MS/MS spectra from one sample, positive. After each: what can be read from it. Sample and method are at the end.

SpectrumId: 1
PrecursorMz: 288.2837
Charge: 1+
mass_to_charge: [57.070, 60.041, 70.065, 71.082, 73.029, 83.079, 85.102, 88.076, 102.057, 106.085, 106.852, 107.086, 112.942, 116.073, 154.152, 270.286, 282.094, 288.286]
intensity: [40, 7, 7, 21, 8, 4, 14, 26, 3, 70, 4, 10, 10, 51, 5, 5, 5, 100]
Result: By mass alone: 88.076 C4H10NO+, 85.102 C6H13+, 73.029 C3H5O2+, 70.065 C4H8N+, 57.070 C4H9+. Eluted at 25.4 min.

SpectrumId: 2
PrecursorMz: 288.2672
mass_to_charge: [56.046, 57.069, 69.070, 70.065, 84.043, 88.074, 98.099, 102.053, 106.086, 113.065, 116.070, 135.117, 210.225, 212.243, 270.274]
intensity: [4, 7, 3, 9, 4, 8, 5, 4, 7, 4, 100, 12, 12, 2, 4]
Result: By mass alone: 135.117 C10H15+, 70.065 C4H8N+, 57.069 C4H9+. Eluted at 25.3 min.

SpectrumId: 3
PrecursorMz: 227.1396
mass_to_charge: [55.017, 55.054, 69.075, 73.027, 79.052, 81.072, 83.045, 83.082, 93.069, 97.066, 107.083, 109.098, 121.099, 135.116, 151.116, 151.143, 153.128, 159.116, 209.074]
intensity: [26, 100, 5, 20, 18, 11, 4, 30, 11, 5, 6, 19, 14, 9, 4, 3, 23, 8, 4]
ann: ["C3H3O+ loss of C8H16N2O2", "C4H7+ loss of C7H12N2O3", null, null, null, null, null, null, "C7H9+ loss of C4H10N2O3", null, null, null, null, "C10H15+ loss of CH4N2O3", null, null, "C10H17O+ loss of CH2N2O2", null, null]
Result: Ion formula probably C11H19N2O3+. Eluted at 25.4 min.

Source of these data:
MS platform: 6530A Q-TOF LC/MS
Run details: run type: blank
Dataset: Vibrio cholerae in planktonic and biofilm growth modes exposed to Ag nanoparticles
